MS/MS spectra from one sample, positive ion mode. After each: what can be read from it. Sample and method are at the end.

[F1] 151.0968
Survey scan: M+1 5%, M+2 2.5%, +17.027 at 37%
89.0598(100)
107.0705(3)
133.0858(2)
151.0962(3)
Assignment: Likely Triethylene glycol, OCCOCCOCCO (C6H14O4, [M+H]+). Class: Organooxygen compounds. Estimated probability 0.81. RT = 1.8 min Energy setting: 30.
Possible structures for C6H14O4 [M+H]+ (probability): Triethylene glycol, OCCOCCOCCO, p=81% | other, p=19%
Peak assignments: 89.0598: C4H9O2+ (piece *CCOCCO) | 151.0962: precursor

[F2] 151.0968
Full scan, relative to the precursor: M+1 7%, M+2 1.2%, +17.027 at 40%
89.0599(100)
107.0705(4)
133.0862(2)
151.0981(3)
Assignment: Likely Triethylene glycol, OCCOCCOCCO (C6H14O4, [M+H]+). Class: Organooxygen compounds. Estimated probability 0.81. RT = 1.7 min Energy setting: 30.
Possible structures for C6H14O4 [M+H]+ (probability): Triethylene glycol, OCCOCCOCCO, p=81% | other, p=19%
Peak assignments: 89.0599: C4H9O2+ (piece *CCOCCO) | 107.0705: C4H11O3+ | 151.0981: precursor

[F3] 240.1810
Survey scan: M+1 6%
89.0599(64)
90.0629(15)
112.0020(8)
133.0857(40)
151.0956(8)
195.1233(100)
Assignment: Likely 3,6,9,12-Tetraoxatetradecan-1-ol, CCOCCOCCOCCOCCO (C10H22O5, [M+NH4]+). Class: Organooxygen compounds. Estimated probability 0.72. RT = 1.8 min Energy setting: 30.
Possible structures for C10H22O5 [M+NH4]+ (probability): 3,6,9,12-Tetraoxatetradecan-1-ol, CCOCCOCCOCCOCCO, p=72% | other, p=28%
Peak assignments: 89.0599: C4H9O2+ | 195.1233: C8H19O5+

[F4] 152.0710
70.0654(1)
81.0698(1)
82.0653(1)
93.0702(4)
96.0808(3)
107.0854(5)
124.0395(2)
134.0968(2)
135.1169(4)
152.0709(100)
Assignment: C8H10NO2+; most likely C8H9NO2 as [M+H]+. No structure assigned. Estimated probability 0.86. The spectrum may be mixed. RT = 1.5 min Energy setting: 30.
Possible structures for C8H9NO2 [M+H]+ (probability): 1,2,3,6-Tetrahydrophthalimide, O=C1NC(=O)C2CC=CCC12, p=36% | 2-methyl-5,6-dihydro-4H-cyclopenta[c]pyrrole-1,3-dione, CN1C(=O)C2=C(CCC2)C1=O, p=5% | 3-(dimethylamino)cyclohexa-3,5-diene-1,2-dione, CN(C)C1=CC=CC(=O)C1=O, p=3% | other, p=56%
Peak assignments: 70.0654: C4H8N+ | 81.0698: C6H9+ | 82.0653: C5H8N+ | 93.0702: C7H9+ | 96.0808: C6H10N+ | 124.0395: C6H6NO2+ | 152.0709: precursor

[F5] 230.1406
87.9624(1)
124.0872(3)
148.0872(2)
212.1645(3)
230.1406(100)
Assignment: Ion formula probably C12H16N5+. A better scan would help confirm this. Estimated probability 0.76. RT = 1.6 min Energy setting: 30.
Peak assignments: 124.0872: C6H10N3+ | 148.0872: C8H10N3+ | 230.1406: precursor

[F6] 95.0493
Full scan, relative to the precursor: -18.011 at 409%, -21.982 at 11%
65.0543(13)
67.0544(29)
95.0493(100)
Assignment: [M+H]+ of C6H6O; best candidate, uncertain: Phenol, Oc1ccccc1. A better scan would help confirm this. Estimated probability 0.64. RT = 1.6 min Energy setting: 30.
Possible structures for C6H6O [M+H]+ (probability): Phenol, Oc1ccccc1, p=64% | bicyclo[2.2.0]hex-5-en-2-one, O=C1CC2C=CC12, p=3% | other, p=33%
Peak assignments: 67.0544: C5H7+ | 95.0493: precursor

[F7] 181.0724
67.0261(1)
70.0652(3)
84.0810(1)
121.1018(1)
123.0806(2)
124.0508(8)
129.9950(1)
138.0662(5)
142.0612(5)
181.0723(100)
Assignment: Likely Theophylline, Cn1c(=O)c2[nH]cnc2n(C)c1=O (C7H8N4O2, [M+H]+). Estimated probability 0.71. RT = 1.8 min Energy setting: 30.
Possible structures for C7H8N4O2 [M+H]+ (probability): Theophylline, Cn1c(=O)c2[nH]cnc2n(C)c1=O, p=71% | Paraxanthine, Cn1c(O)nc2ncn(C)c2c1=O, p=9% | 1,9-dimethyl-3H-purine-2,6-dione, Cn1c(=O)[nH]c2c(ncn2C)c1=O, p=4% | other, p=16%
Peak assignments: 70.0652: C4H8N+ | 124.0508: C5H6N3O+ | 138.0662: C6H8N3O+ | 142.0612: C5H8N3O2+ | 181.0723: precursor

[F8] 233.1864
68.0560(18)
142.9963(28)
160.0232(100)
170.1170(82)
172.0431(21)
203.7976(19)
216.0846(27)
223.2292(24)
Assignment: Ion formula probably C11H25N2O3+. The call may need more than this one scan. Much of the strong signal is not assigned to this ion. The spectrum may be mixed. RT = 1.8 min Energy setting: 30.

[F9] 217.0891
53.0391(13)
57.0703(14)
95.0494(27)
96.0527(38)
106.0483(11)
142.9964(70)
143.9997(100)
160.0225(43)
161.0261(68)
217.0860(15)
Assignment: Reads as magnesium adduct ion (MgC4H16N3O4Na+). Estimated probability 0.55. RT = 1.8 min Energy setting: 30.

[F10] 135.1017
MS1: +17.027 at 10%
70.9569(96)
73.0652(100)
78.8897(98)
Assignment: C6H15O3+; most likely C6H14O3 as [M+H]+. No structure assigned. RT = 1.6 min Energy setting: 30.

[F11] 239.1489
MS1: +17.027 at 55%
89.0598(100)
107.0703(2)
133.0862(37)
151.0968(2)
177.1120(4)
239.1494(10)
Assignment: Likely pentaethylene glycol, OCCOCCOCCOCCOCCO (C10H22O6, [M+H]+). Estimated probability 0.90. RT = 1.7 min Energy setting: 30.
Possible structures for C10H22O6 [M+H]+ (probability): pentaethylene glycol, OCCOCCOCCOCCOCCO, p=90% | other, p=10%
Peak assignments: 89.0598: C4H9O2+ (piece *CCOCCO) | 133.0862: C6H13O3+ (piece *CCOCCOCCO) | 177.1120: C8H17O4+ (piece *CCOCCOCCOCCO) | 239.1494: precursor

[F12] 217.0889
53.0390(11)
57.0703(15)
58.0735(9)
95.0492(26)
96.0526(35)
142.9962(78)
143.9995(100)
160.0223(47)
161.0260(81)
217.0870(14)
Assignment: Reads as magnesium adduct ion (MgC4H16N3O4Na+). Estimated probability 0.55. RT = 1.6 min Energy setting: 30.

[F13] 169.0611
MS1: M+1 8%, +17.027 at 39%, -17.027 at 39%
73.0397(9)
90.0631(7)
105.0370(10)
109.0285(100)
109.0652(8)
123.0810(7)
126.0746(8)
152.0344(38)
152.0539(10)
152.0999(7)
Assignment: C7H9N2O3+; most likely C7H8N2O3 as [M+H]+. No structure assigned. Estimated probability 0.87. RT = 1.7 min Energy setting: 30.
Possible structures for C7H8N2O3 [M+H]+ (probability): NC(=O)NCc1ccc(C=O)o1 (in silico), p=21% | other, p=79%
Peak assignments: 73.0397: C2H5N2O+ | 109.0285: C6H5O2+ | 152.0344: C7H6NO3+

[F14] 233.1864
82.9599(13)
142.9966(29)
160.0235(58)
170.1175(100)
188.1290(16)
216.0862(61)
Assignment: Ion formula probably C11H25N2O3+. Much of the strong signal is not assigned to this ion. The spectrum may be mixed. RT = 1.7 min Energy setting: 30.

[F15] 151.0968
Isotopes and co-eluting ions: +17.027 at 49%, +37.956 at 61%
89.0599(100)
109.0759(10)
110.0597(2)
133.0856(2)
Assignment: Likely Triethylene glycol, OCCOCCOCCO (C6H14O4, [M+H]+). Estimated probability 0.78. RT = 1.5 min Energy setting: 30.
Possible structures for C6H14O4 [M+H]+ (probability): Triethylene glycol, OCCOCCOCCO, p=78% | other, p=22%
Peak assignments: 89.0599: C4H9O2+ (piece *CCOCCO)

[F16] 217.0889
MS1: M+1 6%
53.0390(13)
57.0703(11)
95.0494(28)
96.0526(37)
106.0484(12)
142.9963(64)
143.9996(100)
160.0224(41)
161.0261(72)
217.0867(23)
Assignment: Reads as magnesium adduct ion (MgC4H16N3O4Na+). Estimated probability 0.55. RT = 1.7 min Energy setting: 30.

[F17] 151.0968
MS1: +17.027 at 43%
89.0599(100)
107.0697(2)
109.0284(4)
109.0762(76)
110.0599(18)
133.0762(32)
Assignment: Composition C6H15O4+; not identified further. A better scan would help confirm this. RT = 1.6 min Energy setting: 30.

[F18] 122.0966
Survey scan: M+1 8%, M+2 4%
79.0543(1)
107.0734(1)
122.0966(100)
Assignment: C8H12N+; most likely C8H11N as [M+H]+. No structure assigned. A better scan would help confirm this. Estimated probability 0.73. RT = 1.6 min Energy setting: 30.
Possible structures for C8H11N [M+H]+ (probability): 2,4,6-Trimethylpyridine, Cc1cc(C)nc(C)c1, p=35% | 2,6-Xylidine, Cc1cccc(C)c1N, p=4% | other, p=61%
Peak assignments: 79.0543: C6H7+ | 107.0734: C7H9N+• | 122.0966: precursor

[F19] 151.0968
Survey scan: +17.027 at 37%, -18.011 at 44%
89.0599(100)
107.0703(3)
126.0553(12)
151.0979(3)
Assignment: C6H15O4+; most likely C6H14O4 as [M+H]+. No structure assigned. Estimated probability 0.78. RT = 1.6 min Energy setting: 30.
Possible structures for C6H14O4 [M+H]+ (probability): Triethylene glycol, OCCOCCOCCO, p=41% | other, p=59%
Peak assignments: 89.0599: C4H9O2+ | 151.0979: precursor

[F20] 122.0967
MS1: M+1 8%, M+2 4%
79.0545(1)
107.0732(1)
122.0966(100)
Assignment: C8H12N+; most likely C8H11N as [M+H]+. No structure assigned. A better scan would help confirm this. Estimated probability 0.72. RT = 1.9 min Energy setting: 30.
Possible structures for C8H11N [M+H]+ (probability): 2,4,6-Trimethylpyridine, Cc1cc(C)nc(C)c1, p=37% | 2,6-Xylidine, Cc1cccc(C)c1N, p=7% | other, p=56%
Peak assignments: 79.0545: C6H7+ | 107.0732: C7H9N+• | 122.0966: precursor

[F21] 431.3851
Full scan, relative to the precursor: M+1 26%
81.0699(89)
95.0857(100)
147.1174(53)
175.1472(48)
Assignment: Ion formula probably C24H51N2O4+. A better scan would help confirm this. Estimated probability 0.69. RT = 1.8 min Energy setting: 30.
Peak assignments: 81.0699: C6H9+ | 95.0857: C7H11+ | 147.1174: C11H15+

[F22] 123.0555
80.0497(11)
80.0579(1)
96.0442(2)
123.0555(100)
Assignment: [M+H]+ of C6H6N2O; best candidate, uncertain: Nicotinamide, NC(=O)c1cccnc1. Estimated probability 0.52. The spectrum may be mixed. RT = 1.8 min Energy setting: 30.
Possible structures for C6H6N2O [M+H]+ (probability): Nicotinamide, NC(=O)c1cccnc1, p=52% | Isonicotinamide, NC(=O)c1ccncc1, p=16% | other, p=32%
Peak assignments: 80.0497: C5H6N+ | 96.0442: C5H6NO+ | 123.0555: precursor

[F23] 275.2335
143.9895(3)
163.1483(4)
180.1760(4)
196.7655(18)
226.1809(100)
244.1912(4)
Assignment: Ion formula probably C14H31N2O3+. Estimated probability 0.73. RT = 1.4 min Energy setting: 30.
Peak assignments: 163.1483: C12H19+ | 180.1760: C12H22N+ | 226.1809: C13H24NO2+

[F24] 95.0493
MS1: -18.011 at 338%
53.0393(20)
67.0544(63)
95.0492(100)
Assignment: C6H7O+; most likely C6H6O as [M+H]+. No structure assigned. Estimated probability 0.86. RT = 1.7 min Energy setting: 30.
Possible structures for C6H6O [M+H]+ (probability): Phenol, Oc1ccccc1, p=41% | bicyclo[2.2.0]hex-5-en-2-one, O=C1CC2C=CC12, p=4% | other, p=55%
Peak assignments: 53.0393: C4H5+ | 67.0544: C5H7+ | 95.0492: precursor

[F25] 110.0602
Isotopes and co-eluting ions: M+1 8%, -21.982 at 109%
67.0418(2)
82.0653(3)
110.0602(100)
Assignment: C6H8NO+; most likely C6H7NO as [M+H]+. No structure assigned. Estimated probability 0.86. RT = 1.5 min Energy setting: 30.
Possible structures for C6H7NO [M+H]+ (probability): Cn1cccc1C=O, p=13% | 3-Hydroxy-2-methylpyridine, Cc1ncccc1O, p=7% | 6-Methyl-3-hydroxypyridine, Cc1ccc(O)cn1, p=5% | other, p=75%
Peak assignments: 82.0653: C5H8N+ | 110.0602: precursor

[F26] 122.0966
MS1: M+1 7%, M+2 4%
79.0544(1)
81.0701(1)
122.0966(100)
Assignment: Composition C8H12N+; not identified further. A better scan would help confirm this. Estimated probability 0.98. RT = 1.4 min Energy setting: 30.
Peak assignments: 79.0544: C6H7+ | 81.0701: C6H9+ | 122.0966: precursor

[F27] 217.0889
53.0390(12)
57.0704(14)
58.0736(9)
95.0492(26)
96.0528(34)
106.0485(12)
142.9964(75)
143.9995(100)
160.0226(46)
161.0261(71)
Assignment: Reads as magnesium adduct ion (MgC4H16N3O4Na+). Estimated probability 0.55. RT = 1.6 min Energy setting: 30.

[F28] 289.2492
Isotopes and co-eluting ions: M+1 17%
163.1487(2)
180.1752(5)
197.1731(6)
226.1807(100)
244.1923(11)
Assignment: Ion formula probably C15H33N2O3+. Estimated probability 0.61. RT = 1.4 min Energy setting: 30.
Peak assignments: 180.1752: C12H22N+ | 226.1807: C13H24NO2+ | 244.1923: C13H26NO3+

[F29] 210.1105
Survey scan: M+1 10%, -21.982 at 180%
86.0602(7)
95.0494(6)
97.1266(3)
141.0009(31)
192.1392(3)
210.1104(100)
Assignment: Composition C9H17NNaO3+; not identified further. Another ion of the same compound would help confirm this. RT = 1.7 min Energy setting: 30.

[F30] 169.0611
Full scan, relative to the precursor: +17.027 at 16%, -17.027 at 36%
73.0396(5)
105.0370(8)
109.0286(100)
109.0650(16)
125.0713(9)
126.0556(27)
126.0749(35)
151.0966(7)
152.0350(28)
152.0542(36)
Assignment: C7H9N2O3+; most likely C7H8N2O3 as [M+H]+. No structure assigned. Estimated probability 0.85. RT = 1.7 min Energy setting: 30.
Possible structures for C7H8N2O3 [M+H]+ (probability): NC(=O)NCc1ccc(C=O)o1 (in silico), p=21% | other, p=79%
Peak assignments: 73.0396: C2H5N2O+ | 109.0286: C6H5O2+ | 125.0713: C6H9N2O+ | 126.0556: C6H8NO2+ | 152.0350: C7H6NO3+

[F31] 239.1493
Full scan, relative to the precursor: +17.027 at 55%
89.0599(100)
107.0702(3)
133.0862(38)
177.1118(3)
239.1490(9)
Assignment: Likely pentaethylene glycol, OCCOCCOCCOCCOCCO (C10H22O6, [M+H]+). Class: Organooxygen compounds. Estimated probability 0.90. RT = 1.8 min Energy setting: 30.
Possible structures for C10H22O6 [M+H]+ (probability): pentaethylene glycol, OCCOCCOCCOCCOCCO, p=90% | other, p=10%
Peak assignments: 89.0599: C4H9O2+ (piece *CCOCCO) | 133.0862: C6H13O3+ (piece *CCOCCOCCO) | 239.1490: precursor

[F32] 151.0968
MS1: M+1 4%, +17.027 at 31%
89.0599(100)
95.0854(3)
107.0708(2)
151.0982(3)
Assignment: C6H15O4+; most likely C6H14O4 as [M+H]+. No structure assigned. Estimated probability 0.78. RT = 1.5 min Energy setting: 30.
Possible structures for C6H14O4 [M+H]+ (probability): Triethylene glycol, OCCOCCOCCO, p=41% | other, p=59%
Peak assignments: 89.0599: C4H9O2+ | 151.0982: precursor

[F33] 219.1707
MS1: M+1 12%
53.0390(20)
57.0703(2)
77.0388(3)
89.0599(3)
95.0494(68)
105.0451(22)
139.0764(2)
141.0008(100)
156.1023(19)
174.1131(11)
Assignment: Ion formula probably C10H23N2O3+. The call may need more than this one scan. RT = 1.8 min Energy setting: 30.

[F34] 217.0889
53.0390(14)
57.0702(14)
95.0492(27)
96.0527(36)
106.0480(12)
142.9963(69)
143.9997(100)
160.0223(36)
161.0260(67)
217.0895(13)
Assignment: Reads as magnesium adduct ion (MgC4H16N3O4Na+). Estimated probability 0.55. RT = 1.5 min Energy setting: 30.

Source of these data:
Source: Homo sapiens
Mass spectrometer: Thermo Q Exactive Plus Orbitrap
Study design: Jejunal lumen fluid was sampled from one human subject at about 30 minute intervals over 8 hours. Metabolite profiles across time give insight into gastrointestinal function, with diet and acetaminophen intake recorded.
Time: time point 2
Method: HILIC, positive mode
Material: jejunum lumen supernatant
Sample metadata: factor: Time point 2
Project: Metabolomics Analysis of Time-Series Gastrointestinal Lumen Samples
